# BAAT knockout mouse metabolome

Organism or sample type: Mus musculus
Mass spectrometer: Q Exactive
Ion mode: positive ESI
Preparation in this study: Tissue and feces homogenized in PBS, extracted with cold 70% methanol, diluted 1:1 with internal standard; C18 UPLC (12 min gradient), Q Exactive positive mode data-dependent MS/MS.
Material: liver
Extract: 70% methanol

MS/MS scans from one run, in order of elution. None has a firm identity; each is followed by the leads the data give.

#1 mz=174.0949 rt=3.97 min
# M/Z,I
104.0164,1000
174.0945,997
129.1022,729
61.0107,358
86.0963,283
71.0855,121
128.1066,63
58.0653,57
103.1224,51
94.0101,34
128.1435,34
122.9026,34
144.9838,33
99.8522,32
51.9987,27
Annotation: Tentative composition C8H16NOS+. This ion alone may not settle the call.
Peak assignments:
58.0653: C3H8N+ (C5H8OS lost)
61.0107: C2H5S+ (C6H11NO lost)
71.0855: C5H11+ (C3H5NOS lost)
86.0963: C5H12N+ (C3H4OS lost)
104.0164: C3H6NOS+ (C5H10 lost)
128.1066: C7H14NO+ (CH2S lost)
174.0945: C8H16NOS+ precursor

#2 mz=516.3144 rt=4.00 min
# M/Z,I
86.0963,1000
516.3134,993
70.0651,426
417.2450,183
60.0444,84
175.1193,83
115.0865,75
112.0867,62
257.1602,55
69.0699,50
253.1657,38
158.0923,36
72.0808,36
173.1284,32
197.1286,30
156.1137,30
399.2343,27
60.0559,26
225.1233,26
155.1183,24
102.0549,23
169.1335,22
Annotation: C22H42N7O7+; most likely C22H41N7O7 as [M+H]+. No structure assigned.
Peak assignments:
60.0444: C2H6NO+
69.0699: C5H9+
70.0651: C4H8N+
86.0963: C5H12N+
112.0867: C5H10N3+
115.0865: C5H11N2O+
175.1193: C6H15N4O2+
257.1602: C11H21N4O3+
417.2450: C17H33N6O6+ (C5H9NO lost)
516.3134: C22H42N7O7+ precursor

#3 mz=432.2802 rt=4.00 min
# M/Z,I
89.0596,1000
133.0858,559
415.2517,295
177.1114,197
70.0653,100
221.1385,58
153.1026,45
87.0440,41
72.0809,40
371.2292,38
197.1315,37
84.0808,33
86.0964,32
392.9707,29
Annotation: Likely Nonaethylene glycol, OCCOCCOCCOCCOCCOCCOCCOCCOCCO (C18H38O10, [M+NH4]+). Likely class: Organooxygen compounds.
Structure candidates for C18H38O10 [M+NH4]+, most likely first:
Nonaethylene glycol, OCCOCCOCCOCCOCCOCCOCCOCCOCCO: 0.87
none of these: 0.13
Peak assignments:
87.0440: C4H7O2+
89.0596: C4H9O2+ (*CCOCCO)
133.0858: C6H13O3+ (*CCOCCOCCO)
177.1114: C8H17O4+ (*CCOCCOCCOCCO)
221.1385: C10H21O5+ (*CCOCCOCCOCCOCCO)
415.2517: C18H39O10+ (NH3 lost)

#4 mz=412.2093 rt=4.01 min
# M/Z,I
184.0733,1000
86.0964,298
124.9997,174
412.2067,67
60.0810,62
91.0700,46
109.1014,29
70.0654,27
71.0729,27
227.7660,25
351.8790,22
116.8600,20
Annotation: A weak lead: LPC 9:1;O, C17H34NO8P, [M+H]+.
Peak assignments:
60.0810: C3H10N+
86.0964: C5H12N+
124.9997: C2H6O4P+
184.0733: C5H15NO4P+
412.2067: C17H35NO8P+ precursor

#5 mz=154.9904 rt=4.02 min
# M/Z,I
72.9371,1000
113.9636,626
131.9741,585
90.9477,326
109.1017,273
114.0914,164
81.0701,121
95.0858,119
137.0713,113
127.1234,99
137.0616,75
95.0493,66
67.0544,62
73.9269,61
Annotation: Likely inorganic or metal-containing ion.

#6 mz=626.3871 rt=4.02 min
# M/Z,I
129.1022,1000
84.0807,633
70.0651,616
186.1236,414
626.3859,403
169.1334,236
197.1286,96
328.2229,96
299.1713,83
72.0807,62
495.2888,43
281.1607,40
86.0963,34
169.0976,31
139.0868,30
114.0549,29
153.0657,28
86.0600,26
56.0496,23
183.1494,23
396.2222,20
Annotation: C29H52N7O8+; most likely C29H51N7O8 as [M+H]+. No structure assigned.
Peak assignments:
70.0651: C4H8N+
72.0807: C4H10N+
84.0807: C5H10N+
169.1334: C9H17N2O+
186.1236: C8H16N3O2+
197.1286: C10H17N2O2+
299.1713: C13H23N4O4+
626.3859: C29H52N7O8+ precursor

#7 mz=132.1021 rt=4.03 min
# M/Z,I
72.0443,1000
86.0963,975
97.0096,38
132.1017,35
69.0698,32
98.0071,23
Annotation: Tentatively Leucine, CC(C)CC(N)C(=O)O or a related isomer (C6H13NO2, [M+H]+). Likely class: Carboxylic acids and derivatives.
Structure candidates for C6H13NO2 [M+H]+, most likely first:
Leucine, CC(C)CC(N)C(=O)O: 0.68
Isoleucine, CCC(C)C(N)C(=O)O: 0.04
none of these: 0.28
Peak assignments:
72.0443: C3H6NO+ (C3H8O lost)
86.0963: C5H12N+ (CH2O2 lost)
132.1017: C6H14NO2+ precursor

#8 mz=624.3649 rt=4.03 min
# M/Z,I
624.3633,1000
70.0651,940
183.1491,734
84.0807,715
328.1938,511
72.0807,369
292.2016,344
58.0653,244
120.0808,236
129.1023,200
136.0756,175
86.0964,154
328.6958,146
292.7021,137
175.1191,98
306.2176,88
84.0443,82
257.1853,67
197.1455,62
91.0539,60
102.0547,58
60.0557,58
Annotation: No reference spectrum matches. Formula: undetermined. Fragments with one fitting formula: 136.0756 C8H10NO+, 102.0547 C4H8NO2+, 91.0539 C7H7+, 86.0964 C5H12N+, 84.0807 C5H10N+, 84.0443 C4H6NO+, 72.0807 C4H10N+, 70.0651 C4H8N+, 58.0653 C3H8N+.

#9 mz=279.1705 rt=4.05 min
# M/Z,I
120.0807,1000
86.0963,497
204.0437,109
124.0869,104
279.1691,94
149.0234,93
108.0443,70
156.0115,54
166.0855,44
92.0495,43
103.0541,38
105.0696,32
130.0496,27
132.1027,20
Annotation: Tentatively H-Ile-Phe, CCC(C)C(N)C(=O)NC(Cc1ccccc1)C(=O)O or a related isomer (C15H22N2O3, [M+H]+). Likely class: Carboxylic acids and derivatives.
Structure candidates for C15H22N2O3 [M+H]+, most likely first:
H-Leu-Phe-OH, CC(C)CC(N)C(=O)NC(Cc1ccccc1)C(=O)O: 0.12
H-Phe-Leu-OH, CC(C)CC(NC(=O)C(N)Cc1ccccc1)C(=O)O: 0.06
H-Ile-Phe, CCC(C)C(N)C(=O)NC(Cc1ccccc1)C(=O)O: 0.05
Phenylalanylisoleucine, CCC(C)C(NC(=O)C(N)Cc1ccccc1)C(=O)O: 0.03
none of these: 0.74
Peak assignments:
86.0963: C5H12N+ (C10H11NO3 lost)
92.0495: C6H6N+ (C9H17NO3 lost)
108.0443: C6H6NO+ (C9H17NO2 lost)
149.0234: C8H5O3+ (C7H18N2 lost)
166.0855: C9H12NO2+ (C6H11NO lost)
279.1691: C15H23N2O3+ precursor

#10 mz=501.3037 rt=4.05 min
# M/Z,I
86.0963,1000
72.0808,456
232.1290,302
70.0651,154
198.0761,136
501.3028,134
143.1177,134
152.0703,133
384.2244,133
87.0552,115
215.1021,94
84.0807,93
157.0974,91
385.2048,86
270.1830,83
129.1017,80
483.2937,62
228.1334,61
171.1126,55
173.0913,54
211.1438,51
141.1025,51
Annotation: C22H41N6O7+; most likely C22H40N6O7 as [M+H]+. No structure assigned.
Structure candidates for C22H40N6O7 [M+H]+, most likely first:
CC(C)CC(NC(=O)CNC(=O)C(N)C(C)C)C(=O)NC(CC(N)=O)C(=O)NC(C(=O)O)C(C)C (in silico): 0.18
none of these: 0.82
Peak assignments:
70.0651: C4H8N+
72.0808: C4H10N+
84.0807: C5H10N+
86.0963: C5H12N+
87.0552: C3H7N2O+
141.1025: C7H13N2O+
143.1177: C7H15N2O+
152.0703: C8H10NO2+
157.0974: C7H13N2O2+
171.1126: C8H15N2O2+
173.0913: C7H13N2O3+
198.0761: C9H12NO4+
211.1438: C11H19N2O2+
215.1021: C9H15N2O4+
228.1334: C10H18N3O3+
232.1290: C9H18N3O4+
384.2244: C17H30N5O5+ (C5H11NO2 lost)
483.2937: C22H39N6O6+ (H2O lost)
501.3028: C22H41N6O7+ precursor

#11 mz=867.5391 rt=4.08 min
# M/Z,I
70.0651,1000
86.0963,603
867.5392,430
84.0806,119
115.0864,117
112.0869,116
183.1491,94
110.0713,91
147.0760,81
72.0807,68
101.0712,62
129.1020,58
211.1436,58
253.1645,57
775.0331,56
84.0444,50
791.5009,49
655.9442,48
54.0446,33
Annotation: Tentative composition C39H71N12O10+. Likely class: Polypeptides.
Peak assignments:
70.0651: C4H8N+
72.0807: C4H10N+
84.0444: C4H6NO+
84.0806: C5H10N+
86.0963: C5H12N+
101.0712: C4H9N2O+
110.0713: C5H8N3+
112.0869: C5H10N3+
115.0864: C5H11N2O+
147.0760: C5H11N2O3+
183.1491: C10H19N2O+
211.1436: C11H19N2O2+
253.1645: C11H25O6+
867.5392: C39H71N12O10+ precursor

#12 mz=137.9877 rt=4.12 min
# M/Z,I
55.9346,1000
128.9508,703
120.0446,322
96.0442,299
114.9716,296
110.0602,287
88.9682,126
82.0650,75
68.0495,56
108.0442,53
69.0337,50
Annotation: Likely inorganic or metal-containing ion.

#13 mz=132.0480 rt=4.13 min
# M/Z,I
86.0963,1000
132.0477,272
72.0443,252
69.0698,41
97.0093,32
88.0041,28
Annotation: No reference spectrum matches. Formula: undetermined. Fragments with one fitting formula: 72.0443 C3H6NO+.

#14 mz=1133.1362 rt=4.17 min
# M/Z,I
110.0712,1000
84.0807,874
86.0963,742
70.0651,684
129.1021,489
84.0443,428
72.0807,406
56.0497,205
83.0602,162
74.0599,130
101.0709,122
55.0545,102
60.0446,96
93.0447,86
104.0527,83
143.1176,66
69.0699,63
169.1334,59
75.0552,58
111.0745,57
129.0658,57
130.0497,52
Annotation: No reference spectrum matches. Formula: undetermined. Fragments with one fitting formula: 169.1334 C9H17N2O+, 143.1176 C7H15N2O+, 130.0497 C5H8NO3+, 129.0658 C5H9N2O2+, 110.0712 C5H8N3+, 101.0709 C4H9N2O+, 93.0447 C5H5N2+, 86.0963 C5H12N+, 84.0807 C5H10N+, 84.0443 C4H6NO+, 83.0602 C4H7N2+, 75.0552 C2H7N2O+, 74.0599 C3H8NO+, 72.0807 C4H10N+, 70.0651 C4H8N+, 69.0699 C5H9+, 60.0446 C2H6NO+, 56.0497 C3H6N+, 55.0545 C4H7+.

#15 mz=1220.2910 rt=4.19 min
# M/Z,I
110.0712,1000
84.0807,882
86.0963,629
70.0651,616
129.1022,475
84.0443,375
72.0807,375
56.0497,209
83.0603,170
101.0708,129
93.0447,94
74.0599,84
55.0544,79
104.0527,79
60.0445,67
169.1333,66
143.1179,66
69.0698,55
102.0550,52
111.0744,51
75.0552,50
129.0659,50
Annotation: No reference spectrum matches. Formula: undetermined. Fragments with one fitting formula: 169.1333 C9H17N2O+, 143.1179 C7H15N2O+, 129.0659 C5H9N2O2+, 110.0712 C5H8N3+, 102.0550 C4H8NO2+, 101.0708 C4H9N2O+, 93.0447 C5H5N2+, 86.0963 C5H12N+, 84.0807 C5H10N+, 84.0443 C4H6NO+, 83.0603 C4H7N2+, 75.0552 C2H7N2O+, 74.0599 C3H8NO+, 72.0807 C4H10N+, 70.0651 C4H8N+, 69.0698 C5H9+, 60.0445 C2H6NO+, 56.0497 C3H6N+, 55.0544 C4H7+.

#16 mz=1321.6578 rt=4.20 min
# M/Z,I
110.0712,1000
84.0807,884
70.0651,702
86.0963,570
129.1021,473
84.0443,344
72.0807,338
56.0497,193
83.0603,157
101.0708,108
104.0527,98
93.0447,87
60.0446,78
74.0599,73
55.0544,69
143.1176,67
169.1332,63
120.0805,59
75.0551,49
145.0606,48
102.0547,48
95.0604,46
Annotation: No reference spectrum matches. Formula: undetermined. Fragments with one fitting formula: 169.1332 C9H17N2O+, 143.1176 C7H15N2O+, 110.0712 C5H8N3+, 101.0708 C4H9N2O+, 93.0447 C5H5N2+, 86.0963 C5H12N+, 84.0807 C5H10N+, 84.0443 C4H6NO+, 83.0603 C4H7N2+, 74.0599 C3H8NO+, 72.0807 C4H10N+, 70.0651 C4H8N+, 60.0446 C2H6NO+, 56.0497 C3H6N+, 55.0544 C4H7+.

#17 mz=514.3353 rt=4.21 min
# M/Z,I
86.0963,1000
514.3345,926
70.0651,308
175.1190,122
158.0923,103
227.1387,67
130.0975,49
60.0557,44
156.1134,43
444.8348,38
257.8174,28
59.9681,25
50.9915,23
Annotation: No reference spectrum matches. Formula: undetermined. Fragments with one fitting formula: 158.0923 C6H12N3O2+, 86.0963 C5H12N+, 70.0651 C4H8N+.

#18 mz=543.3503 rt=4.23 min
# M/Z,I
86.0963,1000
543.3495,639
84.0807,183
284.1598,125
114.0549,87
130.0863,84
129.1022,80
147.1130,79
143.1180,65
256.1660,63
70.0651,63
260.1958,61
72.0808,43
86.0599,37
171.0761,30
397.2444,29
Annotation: Tentative composition C25H47N6O7+.
Peak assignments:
70.0651: C4H8N+
72.0808: C4H10N+
84.0807: C5H10N+
86.0963: C5H12N+
114.0549: C5H8NO2+
130.0863: C6H12NO2+
143.1180: C7H15N2O+
147.1130: C6H15N2O2+
256.1660: C12H22N3O3+
260.1958: C12H26N3O3+
284.1598: C13H22N3O4+
543.3495: C25H47N6O7+ precursor

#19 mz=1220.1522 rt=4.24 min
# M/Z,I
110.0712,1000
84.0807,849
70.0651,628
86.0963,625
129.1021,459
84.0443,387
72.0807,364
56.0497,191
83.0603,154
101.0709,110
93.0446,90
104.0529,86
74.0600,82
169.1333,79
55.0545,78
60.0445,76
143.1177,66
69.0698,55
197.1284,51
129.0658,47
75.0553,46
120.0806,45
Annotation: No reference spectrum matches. Formula: undetermined. Fragments with one fitting formula: 169.1333 C9H17N2O+, 143.1177 C7H15N2O+, 110.0712 C5H8N3+, 101.0709 C4H9N2O+, 93.0446 C5H5N2+, 86.0963 C5H12N+, 84.0807 C5H10N+, 84.0443 C4H6NO+, 83.0603 C4H7N2+, 74.0600 C3H8NO+, 72.0807 C4H10N+, 70.0651 C4H8N+, 69.0698 C5H9+, 60.0445 C2H6NO+, 56.0497 C3H6N+, 55.0545 C4H7+.

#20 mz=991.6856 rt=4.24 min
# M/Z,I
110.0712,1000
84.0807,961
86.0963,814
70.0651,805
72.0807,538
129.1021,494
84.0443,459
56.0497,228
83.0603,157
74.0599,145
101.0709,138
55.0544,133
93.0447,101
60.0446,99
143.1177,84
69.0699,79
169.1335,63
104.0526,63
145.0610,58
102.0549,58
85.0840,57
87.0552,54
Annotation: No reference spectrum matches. Formula: undetermined. Fragments with one fitting formula: 169.1335 C9H17N2O+, 145.0610 C5H9N2O3+, 143.1177 C7H15N2O+, 110.0712 C5H8N3+, 102.0549 C4H8NO2+, 101.0709 C4H9N2O+, 93.0447 C5H5N2+, 87.0552 C3H7N2O+, 86.0963 C5H12N+, 84.0807 C5H10N+, 84.0443 C4H6NO+, 83.0603 C4H7N2+, 74.0599 C3H8NO+, 72.0807 C4H10N+, 70.0651 C4H8N+, 69.0699 C5H9+, 60.0446 C2H6NO+, 56.0497 C3H6N+, 55.0544 C4H7+.

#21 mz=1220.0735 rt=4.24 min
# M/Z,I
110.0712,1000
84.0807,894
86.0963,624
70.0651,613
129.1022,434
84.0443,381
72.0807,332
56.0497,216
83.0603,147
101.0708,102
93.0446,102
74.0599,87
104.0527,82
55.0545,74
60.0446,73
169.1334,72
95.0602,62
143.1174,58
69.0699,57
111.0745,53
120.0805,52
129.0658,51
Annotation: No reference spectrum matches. Formula: undetermined. Fragments with one fitting formula: 169.1334 C9H17N2O+, 129.0658 C5H9N2O2+, 110.0712 C5H8N3+, 101.0708 C4H9N2O+, 95.0602 C5H7N2+, 93.0446 C5H5N2+, 86.0963 C5H12N+, 84.0807 C5H10N+, 84.0443 C4H6NO+, 83.0603 C4H7N2+, 74.0599 C3H8NO+, 72.0807 C4H10N+, 70.0651 C4H8N+, 69.0699 C5H9+, 60.0446 C2H6NO+, 56.0497 C3H6N+, 55.0545 C4H7+.

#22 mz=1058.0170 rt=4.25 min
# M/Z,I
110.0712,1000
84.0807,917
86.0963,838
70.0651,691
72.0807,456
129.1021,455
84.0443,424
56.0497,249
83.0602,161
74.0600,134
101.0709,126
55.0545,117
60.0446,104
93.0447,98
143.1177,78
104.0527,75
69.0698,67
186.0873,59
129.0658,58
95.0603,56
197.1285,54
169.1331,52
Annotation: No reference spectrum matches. Formula: undetermined. Fragments with one fitting formula: 143.1177 C7H15N2O+, 129.0658 C5H9N2O2+, 110.0712 C5H8N3+, 101.0709 C4H9N2O+, 95.0603 C5H7N2+, 93.0447 C5H5N2+, 86.0963 C5H12N+, 84.0807 C5H10N+, 84.0443 C4H6NO+, 83.0602 C4H7N2+, 74.0600 C3H8NO+, 72.0807 C4H10N+, 70.0651 C4H8N+, 69.0698 C5H9+, 60.0446 C2H6NO+, 56.0497 C3H6N+, 55.0545 C4H7+.
